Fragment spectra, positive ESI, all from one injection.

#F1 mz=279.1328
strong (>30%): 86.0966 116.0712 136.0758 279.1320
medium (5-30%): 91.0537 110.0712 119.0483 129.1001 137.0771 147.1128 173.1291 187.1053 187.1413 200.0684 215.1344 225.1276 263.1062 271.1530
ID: Tentatively tyrosyl-proline, NC(Cc1ccc(O)cc1)C(=O)N1CCCC1C(=O)O or a related isomer (C14H18N2O4, [M+H]+). Class: Carboxylic acids and derivatives. Eluted at 1.8 min.
Ranked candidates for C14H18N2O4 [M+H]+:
  0.43 tyrosyl-proline, NC(Cc1ccc(O)cc1)C(=O)N1CCCC1C(=O)O
  0.57 something else
Peak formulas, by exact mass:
  86.0966 C5H12N+
  91.0537 C7H7+
  116.0712 C5H10NO2+
  119.0483 C8H7O+
  129.1001 C6H13N2O+
  136.0758 C8H10NO+
  147.1128 C6H15N2O2+
  187.1053 C8H15N2O3+
  200.0684 C12H10NO2+
  279.1320 precursor

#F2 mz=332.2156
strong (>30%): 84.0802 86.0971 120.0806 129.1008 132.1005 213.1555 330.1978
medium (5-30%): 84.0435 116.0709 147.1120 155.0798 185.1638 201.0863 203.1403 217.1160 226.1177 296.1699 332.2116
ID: C15H30N3O5+; most likely C15H29N3O5 as [M+H]+. No structure assigned. This scan alone may not settle the call. Eluted at 1.9 min.
Peak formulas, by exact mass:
  84.0435 C4H6NO+
  84.0802 C5H10N+
  86.0971 C5H12N+
  116.0709 C5H10NO2+
  120.0806 C8H10N+
  129.1008 C6H13N2O+
  132.1005 C6H14NO2+
  147.1120 C6H15N2O2+
  155.0798 C7H11N2O2+
  185.1638 C10H21N2O+
  201.0863 C8H13N2O4+
  217.1160 C9H17N2O4+

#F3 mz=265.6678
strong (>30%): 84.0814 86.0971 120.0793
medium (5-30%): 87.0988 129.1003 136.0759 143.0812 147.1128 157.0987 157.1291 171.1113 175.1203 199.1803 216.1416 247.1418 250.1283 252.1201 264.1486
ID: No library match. No confident formula. Eluted at 2.0 min.

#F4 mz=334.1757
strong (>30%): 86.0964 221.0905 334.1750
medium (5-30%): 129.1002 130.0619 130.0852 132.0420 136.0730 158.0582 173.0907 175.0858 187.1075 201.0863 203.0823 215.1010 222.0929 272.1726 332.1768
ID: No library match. Formula candidates: C17H24N3O4+ (91% of fragment height). If right, neutral C17H23N3O4, [M+H]+. If C17H24N3O4+: fragment formulas: 272.1726 C16H22N3O+, 221.0905 C11H13N2O3+, 215.1010 C9H15N2O4+, 203.0823 C11H11N2O2+, 201.0863 C8H13N2O4+, 187.1075 C8H15N2O3+, 175.0858 C10H11N2O+, 173.0907 C7H13N2O3+, 158.0582 C10H8NO+, 130.0852 C6H12NO2+, 129.1002 C6H13N2O+, 86.0964 C5H12N+. Eluted at 2.0 min.

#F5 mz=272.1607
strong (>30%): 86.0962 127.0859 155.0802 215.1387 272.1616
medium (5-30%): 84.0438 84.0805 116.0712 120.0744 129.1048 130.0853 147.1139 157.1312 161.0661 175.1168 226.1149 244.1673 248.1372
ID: C12H22N3O4+; most likely C12H21N3O4 as [M+H]+. No structure assigned. This scan alone may not settle the call. Eluted at 2.0 min.
Peak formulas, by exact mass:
  84.0438 C4H6NO+
  84.0805 C5H10N+
  86.0962 C5H12N+
  116.0712 C5H10NO2+
  127.0859 C6H11N2O+
  130.0853 C6H12NO2+
  147.1139 C6H15N2O2+
  155.0802 C7H11N2O2+
  157.1312 C8H17N2O+
  215.1387 C10H19N2O3+
  272.1616 precursor

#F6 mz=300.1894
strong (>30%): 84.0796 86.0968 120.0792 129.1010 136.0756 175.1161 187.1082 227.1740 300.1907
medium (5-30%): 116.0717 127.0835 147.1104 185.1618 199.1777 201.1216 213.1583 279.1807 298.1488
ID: C14H26N3O4+; most likely C14H25N3O4 as [M+H]+. No structure assigned. This scan alone may not settle the call. Eluted at 2.0 min.
Ranked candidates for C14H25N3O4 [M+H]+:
  0.09 Ala-Pro-Ile, CCC(C)C(NC(=O)C1CCCN1C(=O)C(C)N)C(=O)O
  0.07 Ala-Pro-Leu, CC(C)CC(NC(=O)C1CCCN1C(=O)C(C)N)C(=O)O
  0.04 Ile-Pro-Ala, CCC(C)C(N)C(=O)N1CCCC1C(=O)NC(C)C(=O)O
  0.80 something else
Peak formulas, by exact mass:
  84.0796 C5H10N+
  86.0968 C5H12N+
  116.0717 C5H10NO2+
  120.0792 C8H10N+
  129.1010 C6H13N2O+
  136.0756 C8H10NO+
  187.1082 C8H15N2O3+
  199.1777 C11H23N2O+
  201.1216 C9H17N2O3+
  213.1583 C11H21N2O2+
  227.1740 C12H23N2O2+
  300.1907 precursor

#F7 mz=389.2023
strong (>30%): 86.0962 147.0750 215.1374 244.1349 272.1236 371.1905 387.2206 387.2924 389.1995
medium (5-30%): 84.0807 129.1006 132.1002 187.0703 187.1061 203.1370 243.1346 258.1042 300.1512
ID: C16H29N4O7+; most likely C16H28N4O7 as [M+H]+. No structure assigned. Eluted at 1.9 min.
Peak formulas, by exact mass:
  84.0807 C5H10N+
  86.0962 C5H12N+
  129.1006 C6H13N2O+
  147.0750 C5H11N2O3+
  187.0703 C7H11N2O4+
  187.1061 C8H15N2O3+
  203.1370 C9H19N2O3+
  215.1374 C10H19N2O3+
  243.1346 C11H19N2O4+
  272.1236 C11H18N3O5+
  300.1512 C13H22N3O5+
  371.1905 C16H27N4O6+
  389.1995 precursor

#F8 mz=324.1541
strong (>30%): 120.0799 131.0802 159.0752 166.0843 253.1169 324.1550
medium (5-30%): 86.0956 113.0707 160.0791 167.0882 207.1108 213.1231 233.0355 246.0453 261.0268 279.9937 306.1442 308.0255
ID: [M+H]+ of C15H21N3O5; probably Ala-Ser-Phe, CC(N)C(=O)NC(CO)C(=O)NC(Cc1ccccc1)C(=O)O or a near isomer. Eluted at 2.0 min.
Ranked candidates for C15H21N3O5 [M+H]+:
  0.72 Ala-Ser-Phe, CC(N)C(=O)NC(CO)C(=O)NC(Cc1ccccc1)C(=O)O
  0.28 something else
Peak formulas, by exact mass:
  86.0956 C5H12N+
  113.0707 C5H9N2O+
  120.0799 C8H10N+
  131.0802 C5H11N2O2+
  159.0752 C6H11N2O3+
  166.0843 C9H12NO2+
  207.1108 C11H15N2O2+
  213.1231 C10H17N2O3+
  253.1169 C12H17N2O4+
  306.1442 C15H20N3O4+
  324.1550 precursor

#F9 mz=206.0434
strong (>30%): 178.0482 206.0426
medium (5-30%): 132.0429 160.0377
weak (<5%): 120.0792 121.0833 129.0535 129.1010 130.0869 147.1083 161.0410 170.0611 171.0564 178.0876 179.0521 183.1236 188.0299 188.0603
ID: C10H8NO4+; most likely C10H7NO4 as [M+H]+. No structure assigned. Eluted at 2.0 min.
Ranked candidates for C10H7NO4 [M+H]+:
  0.31 xanthurenic acid, O=C(O)c1cc(O)c2cccc(O)c2n1
  0.04 6-hydroxykynurenic acid, O=C(O)c1cc(=O)c2cc(O)ccc2[nH]1
  0.65 something else
Peak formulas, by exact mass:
  132.0429 C8H6NO+
  160.0377 C9H6NO2+
  178.0482 C9H8NO3+
  206.0426 precursor

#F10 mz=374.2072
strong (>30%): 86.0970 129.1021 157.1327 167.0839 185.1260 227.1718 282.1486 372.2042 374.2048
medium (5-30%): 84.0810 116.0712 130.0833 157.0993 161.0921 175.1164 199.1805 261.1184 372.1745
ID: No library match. No confident formula. By mass alone: 116.0712 C5H10NO2+, 86.0970 C5H12N+, 84.0810 C5H10N+. Commonly read as 86.0970 (leucine or isoleucine immonium), 84.0810 (lysine or pipecolate immonium), though other structures fit. Eluted at 2.0 min.

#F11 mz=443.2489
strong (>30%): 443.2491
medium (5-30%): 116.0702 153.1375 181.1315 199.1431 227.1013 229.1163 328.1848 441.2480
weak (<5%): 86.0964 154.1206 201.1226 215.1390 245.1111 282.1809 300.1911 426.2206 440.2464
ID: C20H35N4O7+; most likely C20H34N4O7 as [M+H]+. No structure assigned. Eluted at 2.0 min.
Peak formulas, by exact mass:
  86.0964 C5H12N+
  116.0702 C5H10NO2+
  153.1375 C9H17N2+
  181.1315 C10H17N2O+
  199.1431 C10H19N2O2+
  201.1226 C9H17N2O3+
  215.1390 C10H19N2O3+
  227.1013 C10H15N2O4+
  229.1163 C10H17N2O4+
  245.1111 C10H17N2O5+
  300.1911 C14H26N3O4+
  328.1848 C15H26N3O5+
  426.2206 C20H32N3O7+
  443.2491 precursor

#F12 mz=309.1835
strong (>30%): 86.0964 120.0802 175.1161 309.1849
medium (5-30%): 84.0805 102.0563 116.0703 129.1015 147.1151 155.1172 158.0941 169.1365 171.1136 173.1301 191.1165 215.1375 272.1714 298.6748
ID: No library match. No confident formula. By mass alone: 116.0703 C5H10NO2+, 86.0964 C5H12N+, 84.0805 C5H10N+. Commonly read as 86.0964 (leucine or isoleucine immonium), though other structures fit. Eluted at 2.0 min.

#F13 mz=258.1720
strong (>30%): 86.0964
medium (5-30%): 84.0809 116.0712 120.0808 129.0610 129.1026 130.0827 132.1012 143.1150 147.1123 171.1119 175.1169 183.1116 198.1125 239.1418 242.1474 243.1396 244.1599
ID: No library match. No confident formula. By mass alone: 116.0712 C5H10NO2+, 86.0964 C5H12N+, 84.0809 C5H10N+. Commonly read as 86.0964 (leucine or isoleucine immonium), 84.0809 (lysine or pipecolate immonium), though other structures fit. Eluted at 1.9 min.

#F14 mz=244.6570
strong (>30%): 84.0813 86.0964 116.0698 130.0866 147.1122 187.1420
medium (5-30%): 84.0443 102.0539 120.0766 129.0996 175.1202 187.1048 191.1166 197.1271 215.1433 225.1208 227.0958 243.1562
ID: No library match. No confident formula. Eluted at 1.8 min.

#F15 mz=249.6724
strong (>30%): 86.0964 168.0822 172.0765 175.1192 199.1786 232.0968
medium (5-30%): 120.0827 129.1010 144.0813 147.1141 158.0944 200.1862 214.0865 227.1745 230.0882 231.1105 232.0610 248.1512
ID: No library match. No confident formula. Eluted at 2.0 min.

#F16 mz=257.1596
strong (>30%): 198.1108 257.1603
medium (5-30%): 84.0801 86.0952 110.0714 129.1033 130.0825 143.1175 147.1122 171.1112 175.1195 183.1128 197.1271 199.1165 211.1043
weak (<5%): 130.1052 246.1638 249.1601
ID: C11H21N4O3+; most likely C11H20N4O3 as [M+H]+. No structure assigned. Class: Carboxylic acids and derivatives. This scan alone may not settle the call. Eluted at 1.8 min.
Ranked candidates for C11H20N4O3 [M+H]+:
  0.10 N=C(N)NCCCCC(=O)N1CCCC1C(=O)O (in silico)
  0.90 something else
Peak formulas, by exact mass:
  84.0801 C5H10N+
  86.0952 C5H12N+
  110.0714 C5H8N3+
  129.1033 C6H13N2O+
  143.1175 C7H15N2O+
  147.1122 C6H15N2O2+
  171.1112 C8H15N2O2+
  183.1128 C9H15N2O2+
  197.1271 C10H17N2O2+
  198.1108 C10H16NO3+
  257.1603 precursor

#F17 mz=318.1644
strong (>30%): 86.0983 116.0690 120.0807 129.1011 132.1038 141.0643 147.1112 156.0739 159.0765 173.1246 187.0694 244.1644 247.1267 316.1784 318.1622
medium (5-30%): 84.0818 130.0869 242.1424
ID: C13H24N3O6+; most likely C13H23N3O6 as [M+H]+. No structure assigned. This scan alone may not settle the call. Eluted at 1.9 min.
Ranked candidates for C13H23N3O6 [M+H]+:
  0.11 Ala-Asp-Ile, CCC(C)C(NC(=O)C(CC(=O)O)NC(=O)C(C)N)C(=O)O
  0.08 Gly-Glu-Ile, CCC(C)C(NC(=O)C(CCC(=O)O)NC(=O)CN)C(=O)O
  0.07 Gly-Glu-Leu, CC(C)CC(NC(=O)C(CCC(=O)O)NC(=O)CN)C(=O)O
  0.06 Glu-Gly-Ile, CCC(C)C(NC(=O)CNC(=O)C(N)CCC(=O)O)C(=O)O
  0.05 Ala-Asp-Leu, CC(C)CC(NC(=O)C(CC(=O)O)NC(=O)C(C)N)C(=O)O
  0.63 something else
Peak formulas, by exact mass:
  84.0818 C5H10N+
  116.0690 C5H10NO2+
  120.0807 C8H10N+
  129.1011 C6H13N2O+
  130.0869 C6H12NO2+
  141.0643 C6H9N2O2+
  147.1112 C6H15N2O2+
  159.0765 C6H11N2O3+
  187.0694 C7H11N2O4+
  244.1644 C11H22N3O3+
  247.1267 C10H19N2O5+
  318.1622 precursor

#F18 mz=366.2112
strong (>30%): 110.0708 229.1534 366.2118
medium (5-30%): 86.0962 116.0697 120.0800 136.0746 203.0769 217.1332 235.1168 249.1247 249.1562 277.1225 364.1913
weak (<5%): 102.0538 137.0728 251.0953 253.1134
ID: C17H28N5O4+; most likely C17H27N5O4 as [M+H]+. No structure assigned. This scan alone may not settle the call. Eluted at 2.0 min.
Ranked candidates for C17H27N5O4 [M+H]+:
  0.06 CCC(C)C(NC(=O)C1CCCN1C(=O)C(N)Cc1cnc[nH]1)C(=O)O
  0.04 CC(C)CC(NC(=O)C1CCCN1C(=O)C(N)Cc1cnc[nH]1)C(=O)O
  0.90 something else
Peak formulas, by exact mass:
  86.0962 C5H12N+
  102.0538 C4H8NO2+
  110.0708 C5H8N3+
  116.0697 C5H10NO2+
  120.0800 C8H10N+
  136.0746 C8H10NO+
  203.0769 C6H11N4O4+
  217.1332 C13H17N2O+
  229.1534 C11H21N2O3+
  235.1168 C11H15N4O2+
  366.2118 precursor

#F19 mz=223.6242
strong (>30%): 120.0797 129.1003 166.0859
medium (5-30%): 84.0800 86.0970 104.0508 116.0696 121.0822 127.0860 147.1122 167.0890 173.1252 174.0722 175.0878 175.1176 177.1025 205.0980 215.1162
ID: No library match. No confident formula. Eluted at 1.8 min.

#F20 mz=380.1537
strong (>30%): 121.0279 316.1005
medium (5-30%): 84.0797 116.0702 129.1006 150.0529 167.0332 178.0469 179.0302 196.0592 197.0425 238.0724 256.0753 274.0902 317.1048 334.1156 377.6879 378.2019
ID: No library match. No confident formula. By mass alone: 116.0702 C5H10NO2+, 84.0797 C5H10N+. Eluted at 1.8 min.

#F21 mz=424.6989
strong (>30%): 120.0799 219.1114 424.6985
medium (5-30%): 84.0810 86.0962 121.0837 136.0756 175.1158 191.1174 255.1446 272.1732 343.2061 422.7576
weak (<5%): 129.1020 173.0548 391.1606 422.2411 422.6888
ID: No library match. No confident formula. By mass alone: 86.0962 C5H12N+, 84.0810 C5H10N+. Eluted at 2.0 min.

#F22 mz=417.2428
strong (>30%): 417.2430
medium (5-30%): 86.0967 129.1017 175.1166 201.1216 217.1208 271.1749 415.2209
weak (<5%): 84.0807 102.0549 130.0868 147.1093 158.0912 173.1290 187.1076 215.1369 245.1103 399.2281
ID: Ion formula probably C17H33N6O6+. Eluted at 1.9 min.
Ranked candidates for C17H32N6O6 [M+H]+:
  0.05 leucylglutamylarginine, CC(C)CC(N)C(=O)NC(CCC(=O)O)C(=O)NC(CCCN=C(N)N)C(=O)O
  0.05 isoleucylglutamylarginine, CCC(C)C(N)C(=O)NC(CCC(=O)O)C(=O)NC(CCCN=C(N)N)C(=O)O
  0.03 glutamylisoleucylarginine, CCC(C)C(NC(=O)C(N)CCC(=O)O)C(=O)NC(CCCN=C(N)N)C(=O)O
  0.87 something else
Peak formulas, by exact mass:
  84.0807 C5H10N+
  86.0967 C5H12N+
  102.0549 C4H8NO2+
  129.1017 C6H13N2O+
  130.0868 C6H12NO2+
  158.0912 C6H12N3O2+
  173.1290 C8H17N2O2+
  175.1166 C6H15N4O2+
  187.1076 C8H15N2O3+
  201.1216 C9H17N2O3+
  215.1369 C10H19N2O3+
  245.1103 C10H17N2O5+
  271.1749 C12H23N4O3+
  417.2430 precursor

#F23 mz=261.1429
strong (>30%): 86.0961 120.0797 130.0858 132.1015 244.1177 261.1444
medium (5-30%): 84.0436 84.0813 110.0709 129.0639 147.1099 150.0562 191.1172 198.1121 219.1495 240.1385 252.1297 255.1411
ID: Tentatively gamma-Glutamylleucine, CC(C)CC(NC(=O)CCC(N)C(=O)O)C(=O)O or a related isomer (C11H20N2O5, [M+H]+). Class: Carboxylic acids and derivatives. Eluted at 2.0 min.
Ranked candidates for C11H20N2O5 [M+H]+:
  0.30 gamma-Glu-Ile, CCC(C)C(NC(=O)CCC(N)C(=O)O)C(=O)O
  0.22 gamma-Glutamylleucine, CC(C)CC(NC(=O)CCC(N)C(=O)O)C(=O)O
  0.05 2-[[(4S)-4-amino-4-carboxybutanoyl]amino]hexanoic acid, CCCCC(NC(=O)CCC(N)C(=O)O)C(=O)O
  0.43 something else
Peak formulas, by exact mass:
  84.0436 C4H6NO+
  84.0813 C5H10N+
  86.0961 C5H12N+
  120.0797 C8H10N+
  129.0639 C5H9N2O2+
  130.0858 C6H12NO2+
  132.1015 C6H14NO2+
  198.1121 C10H16NO3+
  244.1177 C11H18NO5+
  261.1444 precursor

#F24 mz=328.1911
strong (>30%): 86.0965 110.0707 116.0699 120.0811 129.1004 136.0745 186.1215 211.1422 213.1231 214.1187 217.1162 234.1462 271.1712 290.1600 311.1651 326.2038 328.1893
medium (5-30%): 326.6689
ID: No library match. No confident formula. Losses from the precursor: NH3 to 311.1651. By mass alone: 116.0699 C5H10NO2+, 86.0965 C5H12N+. Commonly read as 86.0965 (leucine or isoleucine immonium), though other structures fit. Eluted at 1.9 min.

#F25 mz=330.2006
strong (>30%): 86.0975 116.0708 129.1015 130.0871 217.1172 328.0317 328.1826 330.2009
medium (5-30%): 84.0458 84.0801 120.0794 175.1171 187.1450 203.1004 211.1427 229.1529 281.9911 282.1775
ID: C15H28N3O5+; most likely C15H27N3O5 as [M+H]+. No structure assigned. This scan alone may not settle the call. Eluted at 2.0 min.
Ranked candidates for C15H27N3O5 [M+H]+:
  0.06 Thr-Ile-Pro, CCC(C)C(NC(=O)C(N)C(C)O)C(=O)N1CCCC1C(=O)O
  0.04 Thr-Leu-Pro, CC(C)CC(NC(=O)C(N)C(C)O)C(=O)N1CCCC1C(=O)O
  0.04 Ile-Thr-Pro, CCC(C)C(N)C(=O)NC(C(=O)N1CCCC1C(=O)O)C(C)O
  0.03 Leu-Thr-Pro, CC(C)CC(N)C(=O)NC(C(=O)N1CCCC1C(=O)O)C(C)O
  0.83 something else
Peak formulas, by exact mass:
  84.0801 C5H10N+
  86.0975 C5H12N+
  116.0708 C5H10NO2+
  120.0794 C8H10N+
  129.1015 C6H13N2O+
  130.0871 C6H12NO2+
  187.1450 C9H19N2O2+
  203.1004 C8H15N2O4+
  211.1427 C11H19N2O2+
  217.1172 C9H17N2O4+
  229.1529 C11H21N2O3+
  282.1775 C14H24N3O3+
  330.2009 precursor

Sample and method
Organism: Mus musculus
MS platform: maXis
Time: 11 months
Extract: ethanol-water (9:1)
Health: NASH, obesity, HCC
Genotype: wild type
Material: feces
Method: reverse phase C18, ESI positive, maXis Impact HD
Treatment: high-fat diet
Antibiotics: none
Strain: C57Bl/6
Study: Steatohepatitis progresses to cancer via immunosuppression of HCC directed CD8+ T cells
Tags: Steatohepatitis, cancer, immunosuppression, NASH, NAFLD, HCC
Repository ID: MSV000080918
